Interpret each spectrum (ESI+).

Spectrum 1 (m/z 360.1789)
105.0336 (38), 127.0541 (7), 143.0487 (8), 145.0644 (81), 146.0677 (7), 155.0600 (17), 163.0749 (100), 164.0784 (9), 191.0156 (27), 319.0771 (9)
C20H26NO5+; most likely C20H22O5 as [M+NH4]+. No structure assigned. (p = 0.78). RT 9.8 min.
Fragment ions: 105.0336 C7H5O+; 127.0541 C10H7+; 143.0487 C10H7O+; 145.0644 C10H9O+; 163.0749 C10H11O2+

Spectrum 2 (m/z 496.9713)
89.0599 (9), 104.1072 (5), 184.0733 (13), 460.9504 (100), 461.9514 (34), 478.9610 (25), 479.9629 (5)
Likely inorganic or metal-containing ion. (p = 0.80). RT 9.8 min.

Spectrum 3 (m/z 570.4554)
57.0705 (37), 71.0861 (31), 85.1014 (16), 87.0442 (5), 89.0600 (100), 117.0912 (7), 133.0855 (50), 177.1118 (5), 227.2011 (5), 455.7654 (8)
[M+NH4]+ of C29H60O9; a weak lead is CCCCCCCCCCCCCOCCOCCOCCOCCOCCOCCOCCOCCO or something close to it. Likely class: Organooxygen compounds. (p = 0.54). RT 9.9 min.
Ranked candidates for C29H60O9 [M+NH4]+: CCCCCCCCCCCCCOCCOCCOCCOCCOCCOCCOCCOCCO: 0.54; CC(C)CCCCCCCCCCOCCOCCOCCOCCOCCOCCOCCOCCO: 0.05; CCCCCCCCCCCC(C)OCCOCCOCCOCCOCCOCCOCCOCCO: 0.04; none of these: 0.37
Fragment ions: 57.0705 C4H9+; 71.0861 C5H11+; 85.1014 C6H13+; 87.0442 C4H7O2+; 89.0600 C4H9O2+; 117.0912 C6H13O2+; 133.0855 C6H13O3+; 177.1118 C8H17O4+; 227.2011 C14H27O2+

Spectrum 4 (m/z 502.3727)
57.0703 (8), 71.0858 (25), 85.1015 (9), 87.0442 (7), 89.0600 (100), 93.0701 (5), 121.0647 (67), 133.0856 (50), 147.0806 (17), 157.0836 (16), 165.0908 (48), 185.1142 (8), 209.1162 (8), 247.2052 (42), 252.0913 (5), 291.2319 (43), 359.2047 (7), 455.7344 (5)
[M+NH4]+ of C27H48O7; a weak lead is CCCCCCCCCc1ccc(OCCOCCOCCOCCOCCOCCO)cc1 or something close to it. (p = 0.52). RT 9.9 min.
Ranked candidates for C27H48O7 [M+NH4]+: CCCCCCCCCc1ccc(OCCOCCOCCOCCOCCOCCO)cc1: 0.41; CCCCCCC(C)(C)c1ccc(OCCOCCOCCOCCOCCOCCO)cc1: 0.15; CCCCCCCCCc1ccccc1OCCOCCOCCOCCOCCOCCO: 0.05; none of these: 0.39
Fragment ions: 57.0703 C4H9+; 71.0858 C5H11+; 85.1015 C6H13+; 87.0442 C4H7O2+; 93.0701 C7H9+; 121.0647 C8H9O+; 147.0806 C10H11O+; 165.0908 C10H13O2+; 209.1162 C12H17O3+; 247.2052 C17H27O+; 359.2047 C18H31O7+

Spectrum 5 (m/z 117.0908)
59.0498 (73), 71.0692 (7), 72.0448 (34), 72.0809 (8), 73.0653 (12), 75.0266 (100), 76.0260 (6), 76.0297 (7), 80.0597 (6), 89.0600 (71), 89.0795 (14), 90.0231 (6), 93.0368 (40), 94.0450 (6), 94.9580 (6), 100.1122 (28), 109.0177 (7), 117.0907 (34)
The ion is C6H13O2+. May be an in-source fragment. Much of the strong signal is not assigned to this ion. RT 9.9 min.

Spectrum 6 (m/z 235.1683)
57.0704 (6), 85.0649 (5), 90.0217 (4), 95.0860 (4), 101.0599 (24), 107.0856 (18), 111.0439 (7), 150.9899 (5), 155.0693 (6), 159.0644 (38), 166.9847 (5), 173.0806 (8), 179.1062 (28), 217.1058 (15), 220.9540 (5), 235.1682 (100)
C15H23O2+; most likely C15H22O2 as [M+H]+. No structure assigned. Likely class: Benzene and substituted derivatives. (p = 0.97). RT 9.9 min.
Ranked candidates for C15H22O2 [M+H]+: 3,5-Ditert-butyl-4-hydroxybenzaldehyde, CC(C)(C)c1cc(C=O)cc(C(C)(C)C)c1O: 0.30; 3,5-Di-tert-butylsalicylaldehyde, CC(C)(C)c1cc(C=O)c(O)c(C(C)(C)C)c1: 0.07; none of these: 0.63
Fragment ions: 57.0704 C4H9+; 85.0649 C5H9O+; 95.0860 C7H11+; 101.0599 C5H9O2+; 107.0856 C8H11+; 111.0439 C6H7O2+; 179.1062 C11H15O2+; 235.1682 precursor

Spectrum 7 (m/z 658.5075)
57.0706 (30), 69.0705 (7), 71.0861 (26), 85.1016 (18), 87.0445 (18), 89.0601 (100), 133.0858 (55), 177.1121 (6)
[M+NH4]+ of C33H68O11; a weak lead is C13-Alcohol-10-ethoxylate, CCCCCCCCCCCCCOCCOCCOCCOCCOCCOCCOCCOCCOCCOCCO or something close to it. Likely class: Organooxygen compounds. (p = 0.52). RT 9.8 min.
Ranked candidates for C33H68O11 [M+NH4]+: C13-Alcohol-10-ethoxylate, CCCCCCCCCCCCCOCCOCCOCCOCCOCCOCCOCCOCCOCCOCCO: 0.38; CC(C)CCCCCCCCCCOCCOCCOCCOCCOCCOCCOCCOCCOCCOCCO: 0.04; none of these: 0.58
Fragment ions: 57.0706 C4H9+; 69.0705 C5H9+; 71.0861 C5H11+; 85.1016 C6H13+; 87.0445 C4H7O2+; 89.0601 C4H9O2+; 133.0858 C6H13O3+; 177.1121 C8H17O4+

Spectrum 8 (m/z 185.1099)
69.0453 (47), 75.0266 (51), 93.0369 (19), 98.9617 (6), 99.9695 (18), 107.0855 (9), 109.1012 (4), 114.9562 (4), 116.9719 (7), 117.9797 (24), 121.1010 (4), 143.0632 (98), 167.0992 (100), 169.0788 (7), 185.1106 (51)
Mass differences fit H2O to 167.0992, C3H6 to 143.0632. Low-mass fragments fit 107.0855 C8H11+, 69.0453 C3H5N2+. No confident formula. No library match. RT 9.8 min.

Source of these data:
The study covers: Bacteria, Fungi
MS platform: Q Exactive Plus
Material: building material coupon swab
Setting: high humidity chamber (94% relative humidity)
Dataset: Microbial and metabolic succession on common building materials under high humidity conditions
